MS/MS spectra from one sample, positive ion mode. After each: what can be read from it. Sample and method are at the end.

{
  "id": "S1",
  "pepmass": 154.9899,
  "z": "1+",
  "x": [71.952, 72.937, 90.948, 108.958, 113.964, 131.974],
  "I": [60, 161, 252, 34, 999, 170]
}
Reads as inorganic or metal-containing ion. Retention 0.1 min.

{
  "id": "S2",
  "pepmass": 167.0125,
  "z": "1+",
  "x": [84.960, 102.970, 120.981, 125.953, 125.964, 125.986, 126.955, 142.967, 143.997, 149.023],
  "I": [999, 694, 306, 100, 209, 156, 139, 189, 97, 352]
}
Reads as inorganic or metal-containing ion. Retention 0.3 min.

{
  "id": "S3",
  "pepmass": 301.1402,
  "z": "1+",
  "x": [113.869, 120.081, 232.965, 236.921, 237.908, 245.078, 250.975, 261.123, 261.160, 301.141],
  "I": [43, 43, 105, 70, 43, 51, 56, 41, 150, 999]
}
Losses from the precursor: C4H8 to 245.078. Small ions: 120.081 C8H10N+. Often a marker: 120.081 (phenylalanine immonium); isomers are possible. Retention 0.4 min.

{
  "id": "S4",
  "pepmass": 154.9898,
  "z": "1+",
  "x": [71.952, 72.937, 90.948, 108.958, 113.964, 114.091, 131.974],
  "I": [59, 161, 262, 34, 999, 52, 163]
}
Reads as inorganic or metal-containing ion. Retention 0.5 min.

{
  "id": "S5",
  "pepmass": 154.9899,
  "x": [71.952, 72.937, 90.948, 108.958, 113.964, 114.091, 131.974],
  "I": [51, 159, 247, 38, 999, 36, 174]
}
Reads as inorganic or metal-containing ion. Retention 0.8 min.

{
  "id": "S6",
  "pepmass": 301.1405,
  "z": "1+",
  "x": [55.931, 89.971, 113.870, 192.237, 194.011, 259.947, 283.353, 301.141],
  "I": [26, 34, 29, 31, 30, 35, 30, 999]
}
Ion formula probably C16H22NaO4+. A better scan would help confirm this. Retention 1.0 min.

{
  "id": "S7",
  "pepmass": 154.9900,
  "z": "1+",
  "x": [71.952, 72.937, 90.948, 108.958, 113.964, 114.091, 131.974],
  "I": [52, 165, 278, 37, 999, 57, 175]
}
Reads as inorganic or metal-containing ion. Retention 1.2 min.

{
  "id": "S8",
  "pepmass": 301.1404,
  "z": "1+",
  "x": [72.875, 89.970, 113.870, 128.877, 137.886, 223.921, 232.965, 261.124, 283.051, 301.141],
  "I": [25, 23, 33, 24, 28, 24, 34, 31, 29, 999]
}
Ion formula probably C16H22NaO4+. A better scan would help confirm this. Retention 1.5 min.

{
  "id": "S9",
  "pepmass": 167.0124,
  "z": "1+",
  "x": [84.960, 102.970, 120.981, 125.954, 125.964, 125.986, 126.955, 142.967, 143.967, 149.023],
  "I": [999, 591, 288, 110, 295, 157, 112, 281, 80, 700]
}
Unassigned. Retention 1.5 min.

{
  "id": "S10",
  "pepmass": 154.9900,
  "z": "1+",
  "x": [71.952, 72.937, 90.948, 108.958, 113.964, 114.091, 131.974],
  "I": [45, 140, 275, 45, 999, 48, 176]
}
Reads as inorganic or metal-containing ion. Retention 1.5 min.

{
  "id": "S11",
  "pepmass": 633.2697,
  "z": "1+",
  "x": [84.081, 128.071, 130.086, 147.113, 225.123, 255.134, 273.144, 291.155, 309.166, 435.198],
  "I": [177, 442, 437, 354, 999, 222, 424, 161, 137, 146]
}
Likely formula C24H44N2O17 ([M+H]+, ion C24H45N2O17+). Retention 1.7 min.
Annotated peaks: m/z 84.081 C5H10N+; m/z 128.071 C6H10NO2+; m/z 130.086 C6H12NO2+; m/z 147.113 C6H15N2O2+; m/z 225.123 C11H17N2O3+; m/z 255.134 C12H19N2O4+; m/z 273.144 C12H21N2O5+; m/z 291.155 C12H23N2O6+; m/z 309.166 C12H25N2O7+; m/z 435.198 C18H31N2O10+

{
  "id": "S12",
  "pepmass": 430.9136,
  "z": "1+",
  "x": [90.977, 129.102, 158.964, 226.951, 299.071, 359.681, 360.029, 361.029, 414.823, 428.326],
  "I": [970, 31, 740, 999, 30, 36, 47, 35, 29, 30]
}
Reads as salt cluster ion (C6H6O12Na7+). Retention 1.8 min.

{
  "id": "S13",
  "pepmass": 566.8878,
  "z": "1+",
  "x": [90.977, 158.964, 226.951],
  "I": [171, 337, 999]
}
Reads as inorganic or metal-containing ion. Retention 1.8 min.

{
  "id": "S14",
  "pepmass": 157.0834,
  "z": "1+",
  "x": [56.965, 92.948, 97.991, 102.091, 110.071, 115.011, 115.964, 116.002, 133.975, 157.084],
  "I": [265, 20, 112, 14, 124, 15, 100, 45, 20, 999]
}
Small ions: 110.071 C5H8N3+. Often a marker: 110.071 (histidine immonium); isomers are possible. Retention 1.8 min.

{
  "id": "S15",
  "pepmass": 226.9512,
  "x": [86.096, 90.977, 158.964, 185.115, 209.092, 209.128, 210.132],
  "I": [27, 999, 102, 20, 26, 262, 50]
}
Reads as inorganic or metal-containing ion. Retention 1.8 min.

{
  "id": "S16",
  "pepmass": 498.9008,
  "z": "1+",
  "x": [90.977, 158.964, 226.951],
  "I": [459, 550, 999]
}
Reads as salt cluster ion (C7H3O10F6Na6+). Retention 1.8 min.

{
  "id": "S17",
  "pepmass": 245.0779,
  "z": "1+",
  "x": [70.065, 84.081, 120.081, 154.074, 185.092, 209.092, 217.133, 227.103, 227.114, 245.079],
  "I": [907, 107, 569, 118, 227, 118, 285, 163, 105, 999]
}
Small ions: 84.081 C5H10N+, 70.065 C4H8N+. Often a marker: 70.065 (proline immonium); isomers are possible. Retention 1.9 min.

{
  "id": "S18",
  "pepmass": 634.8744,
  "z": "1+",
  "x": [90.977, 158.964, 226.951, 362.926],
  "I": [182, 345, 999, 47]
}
Reads as inorganic or metal-containing ion. Retention 1.9 min.

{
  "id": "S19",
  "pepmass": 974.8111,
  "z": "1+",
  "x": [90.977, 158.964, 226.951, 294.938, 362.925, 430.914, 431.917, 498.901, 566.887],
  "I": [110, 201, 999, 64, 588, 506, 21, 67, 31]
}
Reads as salt cluster ion (C14H10O24F6Na13+). Retention 1.9 min.

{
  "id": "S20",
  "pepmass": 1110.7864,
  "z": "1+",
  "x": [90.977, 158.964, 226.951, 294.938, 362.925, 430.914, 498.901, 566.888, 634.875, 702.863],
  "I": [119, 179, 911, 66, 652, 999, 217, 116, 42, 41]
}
Reads as salt cluster ion (C16H12O28F6Na15+). Retention 1.9 min.

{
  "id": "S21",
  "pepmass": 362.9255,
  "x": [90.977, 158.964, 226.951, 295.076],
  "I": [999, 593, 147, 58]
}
Reads as salt cluster ion (C5H5O10Na6+). Retention 1.9 min.

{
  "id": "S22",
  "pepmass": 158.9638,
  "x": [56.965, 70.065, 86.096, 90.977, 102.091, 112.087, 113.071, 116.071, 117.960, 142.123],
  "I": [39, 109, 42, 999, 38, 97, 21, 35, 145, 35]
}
Reads as inorganic or metal-containing ion. Retention 2.0 min.

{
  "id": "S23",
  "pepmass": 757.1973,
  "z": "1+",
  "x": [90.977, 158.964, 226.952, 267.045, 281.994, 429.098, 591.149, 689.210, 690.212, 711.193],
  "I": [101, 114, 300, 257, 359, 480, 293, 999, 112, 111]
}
Formula candidates: C27H42N4O17PS+ (83% of fragment height). Losses from the precursor: CH2O2 to 711.193. Retention 2.0 min.

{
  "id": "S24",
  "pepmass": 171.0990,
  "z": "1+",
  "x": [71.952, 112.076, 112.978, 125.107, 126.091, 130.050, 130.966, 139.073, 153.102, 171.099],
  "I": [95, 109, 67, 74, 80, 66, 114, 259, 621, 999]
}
Losses from the precursor: CH4O to 139.073. Small ions: 126.091 C7H12NO+, 125.107 C7H13N2+, 112.076 C6H10NO+. Retention 2.1 min.

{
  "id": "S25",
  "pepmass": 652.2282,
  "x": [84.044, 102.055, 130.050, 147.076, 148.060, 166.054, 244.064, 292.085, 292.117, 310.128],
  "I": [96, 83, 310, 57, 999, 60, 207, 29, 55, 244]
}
Small ions: 148.060 C5H10NO4+, 147.076 C5H11N2O3+, 130.050 C5H8NO3+, 102.055 C4H8NO2+, 84.044 C4H6NO+. Retention 2.1 min.

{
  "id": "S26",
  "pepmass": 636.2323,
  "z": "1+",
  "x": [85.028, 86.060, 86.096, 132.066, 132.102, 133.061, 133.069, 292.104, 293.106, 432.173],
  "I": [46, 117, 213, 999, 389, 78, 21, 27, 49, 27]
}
Small ions: 132.102 C6H14NO2+, 132.066 C5H10NO3+, 86.096 C5H12N+, 86.060 C4H8NO+. Often a marker: 86.096 (leucine or isoleucine immonium); isomers are possible. Retention 2.1 min.

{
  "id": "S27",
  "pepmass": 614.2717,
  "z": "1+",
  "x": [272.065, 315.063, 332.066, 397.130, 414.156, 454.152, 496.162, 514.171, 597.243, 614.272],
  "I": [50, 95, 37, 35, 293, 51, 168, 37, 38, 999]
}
No confident match or formula. Retention 2.2 min.

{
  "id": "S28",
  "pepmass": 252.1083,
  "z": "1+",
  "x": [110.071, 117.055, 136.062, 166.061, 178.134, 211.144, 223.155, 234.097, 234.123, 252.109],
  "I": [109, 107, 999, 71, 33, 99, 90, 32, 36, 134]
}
Tentatively Deoxyadenosine, Nc1ncnc2c1ncn2C1CC(O)C(CO)O1 (C10H13N5O3, [M+H]+). Retention 2.2 min.
Candidates for C10H13N5O3 [M+H]+, with the chance of each: 53% Deoxyadenosine, Nc1ncnc2c1ncn2C1CC(O)C(CO)O1; 5% 5'-deoxyadenosine, CC1OC(n2cnc3c(N)ncnc32)C(O)C1O; 42% none of these
Annotated peaks: m/z 110.071 C5H8N3+; m/z 117.055 C5H9O3+; m/z 136.062 C5H6N5+; m/z 166.061 C7H8N3O2+ (loss of C3H6N2O); m/z 252.109 C10H14N5O3+ precursor

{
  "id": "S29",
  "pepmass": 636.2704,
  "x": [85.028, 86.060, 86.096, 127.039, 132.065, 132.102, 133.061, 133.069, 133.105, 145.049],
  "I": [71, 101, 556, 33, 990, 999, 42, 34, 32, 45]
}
Ion formula probably C24H46NO18+. This ion alone may not settle the call. Retention 2.3 min.
Annotated peaks: m/z 85.028 C4H5O2+; m/z 86.060 C4H8NO+; m/z 86.096 C5H12N+; m/z 132.065 C5H10NO3+; m/z 132.102 C6H14NO2+; m/z 145.049 C6H9O4+

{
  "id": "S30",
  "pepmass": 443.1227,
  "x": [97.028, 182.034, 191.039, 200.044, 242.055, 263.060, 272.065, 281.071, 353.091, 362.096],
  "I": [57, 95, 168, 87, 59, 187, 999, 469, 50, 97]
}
Losses from the precursor: C6H10O5 to 281.071, C6H12O6 to 263.060. Small ions: 97.028 C5H5O2+. Retention 2.3 min.

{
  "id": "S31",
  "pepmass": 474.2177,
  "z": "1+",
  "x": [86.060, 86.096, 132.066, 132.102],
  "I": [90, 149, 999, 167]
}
Ion formula probably C18H36NO13+. This ion alone may not settle the call. Retention 2.4 min.
Annotated peaks: m/z 86.060 C4H8NO+; m/z 86.096 C5H12N+; m/z 132.066 C5H10NO3+; m/z 132.102 C6H14NO2+

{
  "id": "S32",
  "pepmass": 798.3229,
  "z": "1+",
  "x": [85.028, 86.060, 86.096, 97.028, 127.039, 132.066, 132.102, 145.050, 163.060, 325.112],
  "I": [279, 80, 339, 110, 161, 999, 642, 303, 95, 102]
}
Ion formula probably C30H56NO23+. Retention 2.4 min.
Annotated peaks: m/z 85.028 C4H5O2+; m/z 86.060 C4H8NO+; m/z 86.096 C5H12N+; m/z 97.028 C5H5O2+; m/z 127.039 C6H7O3+; m/z 132.066 C5H10NO3+; m/z 132.102 C6H14NO2+; m/z 145.050 C6H9O4+; m/z 163.060 C6H11O5+; m/z 325.112 C12H21O10+

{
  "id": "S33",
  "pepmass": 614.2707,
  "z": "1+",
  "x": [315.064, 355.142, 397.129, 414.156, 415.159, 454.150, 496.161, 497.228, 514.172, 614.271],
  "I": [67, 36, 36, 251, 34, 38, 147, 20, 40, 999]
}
Formula candidates: C31H40N3O10+ (85% of fragment height). Retention 2.5 min.

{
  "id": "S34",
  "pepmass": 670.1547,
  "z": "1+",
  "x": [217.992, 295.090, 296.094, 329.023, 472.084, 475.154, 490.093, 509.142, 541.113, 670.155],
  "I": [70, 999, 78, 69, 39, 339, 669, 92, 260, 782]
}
Losses from the precursor: C5H7NO3 to 541.113, C6H12O6 to 490.093. Retention 2.7 min.

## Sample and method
Organism or sample type: Micromonospora chokoriensis
Acquired on: Q Exactive
Preparation in this study: Bligh and Dyer liquid-liquid extraction of agar-grown cultures; dried lower layer reconstituted in methanol; LC-MS/MS on Q Exactive.
Sample metadata: extract: Bligh and Dyer extraction, lower layer, methanol reconstituted; method: Q Exactive; medium: A1 agar
Dataset: Micromonospora DesFerrioxamines
Repository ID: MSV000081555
